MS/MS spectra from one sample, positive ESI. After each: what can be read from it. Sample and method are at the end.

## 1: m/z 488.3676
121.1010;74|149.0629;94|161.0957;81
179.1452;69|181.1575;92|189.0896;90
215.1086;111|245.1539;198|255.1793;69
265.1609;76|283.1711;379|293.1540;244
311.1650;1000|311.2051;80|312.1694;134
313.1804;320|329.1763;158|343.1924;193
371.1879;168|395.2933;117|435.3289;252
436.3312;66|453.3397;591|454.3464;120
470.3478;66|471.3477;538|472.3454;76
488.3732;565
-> Formula: undetermined. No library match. Elutes at 471 s.

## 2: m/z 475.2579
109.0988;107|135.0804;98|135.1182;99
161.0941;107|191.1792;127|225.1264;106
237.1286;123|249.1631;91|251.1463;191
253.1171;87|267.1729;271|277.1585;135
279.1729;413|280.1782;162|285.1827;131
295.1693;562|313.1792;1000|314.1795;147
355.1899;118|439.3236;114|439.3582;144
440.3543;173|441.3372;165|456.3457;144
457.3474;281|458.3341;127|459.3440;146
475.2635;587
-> Formula: undetermined. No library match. Elutes at 472 s.

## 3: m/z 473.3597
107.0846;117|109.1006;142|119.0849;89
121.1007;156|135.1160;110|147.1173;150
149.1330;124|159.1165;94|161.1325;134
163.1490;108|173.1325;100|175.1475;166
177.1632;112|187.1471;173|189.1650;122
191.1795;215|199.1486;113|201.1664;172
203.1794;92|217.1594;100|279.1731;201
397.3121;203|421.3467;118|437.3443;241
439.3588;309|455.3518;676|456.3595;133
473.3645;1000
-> Small ions: 159.1165 C12H15+, 135.1160 C10H15+, 119.0849 C9H11+, 109.1006 C8H13+, 107.0846 C8H11+. Formula: undetermined. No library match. Elutes at 474 s.

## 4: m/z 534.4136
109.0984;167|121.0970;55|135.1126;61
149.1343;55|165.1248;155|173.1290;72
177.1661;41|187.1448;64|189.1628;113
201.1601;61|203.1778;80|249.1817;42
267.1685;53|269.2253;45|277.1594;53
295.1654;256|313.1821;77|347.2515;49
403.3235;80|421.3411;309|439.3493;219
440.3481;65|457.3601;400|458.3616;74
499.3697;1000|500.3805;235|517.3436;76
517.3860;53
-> Best ion formula, uncertain: C32H56NO5+. Some main peaks are unassigned, so the spectrum may be mixed. Elutes at 475 s.

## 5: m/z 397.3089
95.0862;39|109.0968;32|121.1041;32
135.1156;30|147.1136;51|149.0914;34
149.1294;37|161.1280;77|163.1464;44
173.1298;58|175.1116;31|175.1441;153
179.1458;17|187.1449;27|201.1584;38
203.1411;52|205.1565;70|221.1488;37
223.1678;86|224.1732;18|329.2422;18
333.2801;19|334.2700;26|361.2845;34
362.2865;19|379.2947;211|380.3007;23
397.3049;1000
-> Small ions: 163.1464 C12H19+, 149.0914 C5H13N2O3+, 135.1156 C10H15+. Formula: undetermined. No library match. Elutes at 475 s.

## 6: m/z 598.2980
105.0330;404 C7H5O+|131.0471;72|161.0945;85 C11H13O+
161.1309;123 C12H17+|173.0941;74 C12H13O+|187.1124;65
199.1105;159 C14H15O+|209.1305;92 C16H17+|211.1103;71 C15H15O+
213.1237;121|217.1209;274 C14H17O2+|225.1281;75
227.1387;154|239.1418;77 C17H19O+|251.1750;119
253.1564;157 C18H21O+|255.1337;72|259.1289;146
269.1885;326 C19H25O+|279.1735;432 C20H23O+|283.1676;79 C19H23O2+
297.1830;1000 C20H25O2+|298.1832;86 C12H28NO7+|315.1943;135 C20H27O3+
339.1937;104 C22H27O3+|357.2042;525 C22H29O4+|399.2144;131 C24H31O5+
419.2173;181 C27H31O4+
-> [M+NH4]+ of C33H40O9; probably Euphorbia factor L7b, CC(=O)OCC1=CCC2C(C=C(C)C(=O)C3(OC(C)=O)CC(C)C(OC(=O)c4ccccc4)C3C1OC(C)=O)C2(C)C or a near isomer. (p = 0.75). Elutes at 480 s.

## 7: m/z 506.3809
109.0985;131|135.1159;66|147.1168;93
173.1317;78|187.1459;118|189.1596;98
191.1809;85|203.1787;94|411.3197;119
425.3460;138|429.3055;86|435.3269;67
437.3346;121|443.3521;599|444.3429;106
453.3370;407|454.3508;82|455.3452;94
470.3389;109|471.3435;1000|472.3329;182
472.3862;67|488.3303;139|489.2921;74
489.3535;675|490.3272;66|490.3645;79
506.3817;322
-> Best ion formula, uncertain: C30H52NO5+. This spectrum alone may not be enough to confirm it. Elutes at 481 s.

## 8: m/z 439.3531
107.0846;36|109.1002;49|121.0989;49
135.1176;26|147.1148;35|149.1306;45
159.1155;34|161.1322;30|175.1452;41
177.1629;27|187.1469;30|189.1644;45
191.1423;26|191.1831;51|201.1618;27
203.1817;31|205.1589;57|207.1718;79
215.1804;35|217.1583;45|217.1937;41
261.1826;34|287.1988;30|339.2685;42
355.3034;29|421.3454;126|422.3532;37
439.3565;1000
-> Best ion formula, uncertain: C30H47O2+. A better scan would help confirm this. Elutes at 481 s.

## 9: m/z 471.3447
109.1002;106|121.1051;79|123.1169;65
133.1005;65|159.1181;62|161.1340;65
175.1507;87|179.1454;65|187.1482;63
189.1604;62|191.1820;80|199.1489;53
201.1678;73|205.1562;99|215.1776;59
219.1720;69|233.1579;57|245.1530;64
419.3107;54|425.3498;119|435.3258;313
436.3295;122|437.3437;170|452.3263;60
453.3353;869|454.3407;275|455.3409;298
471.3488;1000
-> Small ions: 133.1005 C10H13+, 109.1002 C8H13+. Formula: undetermined. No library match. Elutes at 482 s.

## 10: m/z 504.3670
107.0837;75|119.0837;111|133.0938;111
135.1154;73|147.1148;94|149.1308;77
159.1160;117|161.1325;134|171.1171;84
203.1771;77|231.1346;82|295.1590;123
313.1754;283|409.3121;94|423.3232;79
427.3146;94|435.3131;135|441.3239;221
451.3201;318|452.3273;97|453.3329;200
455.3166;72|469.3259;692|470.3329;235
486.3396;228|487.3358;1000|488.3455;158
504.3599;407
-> Best ion formula, uncertain: C30H50NO5+. Elutes at 483 s.

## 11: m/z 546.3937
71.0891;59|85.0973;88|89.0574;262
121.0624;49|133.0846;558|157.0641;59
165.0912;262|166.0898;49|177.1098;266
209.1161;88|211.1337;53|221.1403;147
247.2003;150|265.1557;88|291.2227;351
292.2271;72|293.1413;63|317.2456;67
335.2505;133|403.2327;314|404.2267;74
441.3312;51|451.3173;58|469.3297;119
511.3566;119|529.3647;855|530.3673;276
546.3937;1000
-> Precursor loses NH3 to 529.3647, H2O + NH3 to 511.3566. Formula: undetermined. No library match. Elutes at 484 s.

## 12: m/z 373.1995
95.0818;47|123.0426;58 C7H7O2+|133.0979;54
137.0591;46 C8H9O2+|159.0789;54 C11H11O+|177.0888;42
199.1088;79|211.1086;40|217.1207;312 C14H17O2+
225.1267;53 C16H17O+|253.1203;75 C17H17O2+|255.1397;55
267.1756;45|277.1564;69 C20H21O+|295.1665;326 C20H23O2+
313.1786;1000 C20H25O3+|313.2376;46|314.1861;176 C20H26O3+•
355.1877;41 C22H27O4+
-> C22H29O5+; most likely C22H28O5 as [M+H]+. No structure assigned. (p = 0.81). Elutes at 485 s.

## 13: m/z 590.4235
81.0690;96 C6H9+|85.0997;99 C6H13+|87.0441;86 C4H7O2+
88.0748;558|89.0592;443|121.0622;102
127.1459;142|133.0846;937|147.0825;215
165.0910;261|177.1104;474|191.1099;116
207.1215;89 C9H19O5+|209.1154;116 C12H17O3+|221.1329;135
235.1383;93|247.2101;194|265.1629;106 C12H25O6+
267.1670;120|273.2175;115|291.2285;439 C19H31O2+
295.1621;206|313.1777;362 C20H25O3+|359.1949;104
447.2508;332|573.3928;1000|574.3912;228 C30H56NO9+
590.4213;961 precursor
-> Composition C31H60NO9+; not identified further. (p = 0.96). Elutes at 486 s.

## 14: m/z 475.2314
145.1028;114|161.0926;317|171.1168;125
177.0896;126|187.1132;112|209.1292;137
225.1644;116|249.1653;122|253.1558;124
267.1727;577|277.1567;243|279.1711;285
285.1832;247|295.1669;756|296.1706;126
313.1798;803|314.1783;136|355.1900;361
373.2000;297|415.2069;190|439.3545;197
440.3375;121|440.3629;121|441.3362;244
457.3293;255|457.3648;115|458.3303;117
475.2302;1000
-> Precursor loses C6H10O5 to 313.1798, C6H12O6 to 295.1669. Formula: undetermined. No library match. Elutes at 487 s.

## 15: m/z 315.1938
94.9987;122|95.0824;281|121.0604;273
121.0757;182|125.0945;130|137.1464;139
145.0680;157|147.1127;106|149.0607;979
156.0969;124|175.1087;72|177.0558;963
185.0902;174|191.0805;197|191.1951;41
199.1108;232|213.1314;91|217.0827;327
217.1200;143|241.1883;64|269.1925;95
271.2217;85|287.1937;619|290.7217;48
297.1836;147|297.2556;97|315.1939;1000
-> Best ion formula, uncertain: C20H27O3+. Elutes at 493 s.

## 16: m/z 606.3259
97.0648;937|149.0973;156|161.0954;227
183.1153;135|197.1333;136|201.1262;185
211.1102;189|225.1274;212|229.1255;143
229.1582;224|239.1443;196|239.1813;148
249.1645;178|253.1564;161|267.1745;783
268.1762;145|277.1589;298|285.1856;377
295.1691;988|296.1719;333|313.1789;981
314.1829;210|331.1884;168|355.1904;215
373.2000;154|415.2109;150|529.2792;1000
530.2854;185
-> Small ions: 97.0648 C6H9O+. Formula: undetermined. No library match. Elutes at 493 s.

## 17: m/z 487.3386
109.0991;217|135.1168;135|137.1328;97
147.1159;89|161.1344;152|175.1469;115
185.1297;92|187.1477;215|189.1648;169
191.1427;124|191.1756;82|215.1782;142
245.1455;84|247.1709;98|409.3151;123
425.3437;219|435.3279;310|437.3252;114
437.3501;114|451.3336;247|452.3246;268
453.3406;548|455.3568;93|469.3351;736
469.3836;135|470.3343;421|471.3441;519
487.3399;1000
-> Composition C30H47O5+; not identified further. Elutes at 496 s.

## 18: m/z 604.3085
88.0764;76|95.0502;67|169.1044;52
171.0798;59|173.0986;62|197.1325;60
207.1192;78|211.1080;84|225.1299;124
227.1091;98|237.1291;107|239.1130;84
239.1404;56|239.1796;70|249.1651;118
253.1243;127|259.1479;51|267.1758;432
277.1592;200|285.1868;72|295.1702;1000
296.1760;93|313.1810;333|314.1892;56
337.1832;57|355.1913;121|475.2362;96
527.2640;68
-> Composition C32H46NO10+; not identified further. Elutes at 498 s.

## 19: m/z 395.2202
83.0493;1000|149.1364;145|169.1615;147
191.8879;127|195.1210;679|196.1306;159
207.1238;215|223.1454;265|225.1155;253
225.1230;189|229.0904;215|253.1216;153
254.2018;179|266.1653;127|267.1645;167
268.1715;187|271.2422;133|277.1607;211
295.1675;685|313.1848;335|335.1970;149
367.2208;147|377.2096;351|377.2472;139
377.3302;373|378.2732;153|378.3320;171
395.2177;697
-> Best ion formula, uncertain: C25H31O4+. Some main peaks are unassigned, so the spectrum may be mixed. Elutes at 498 s.

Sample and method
Organism: Euphorbia abdelkuri
Instrument: maXis
Study design: Pooled ethyl acetate extracts of 43 Euphorbia species from a botanical garden greenhouse were profiled by LC-MS/MS to compare specialized metabolite diversity across species and subgeneric clades. The design is a species survey with one pooled extract per species.
Setting: botanical garden greenhouse
Material: whole plant, pooled specimens
Method: LC-MS/MS reverse phase C18, ESI positive, qTOF maXis II
Extract: ethyl acetate then acetonitrile
Data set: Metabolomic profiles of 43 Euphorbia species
Tags: Euphorbia, LC-MS
MassIVE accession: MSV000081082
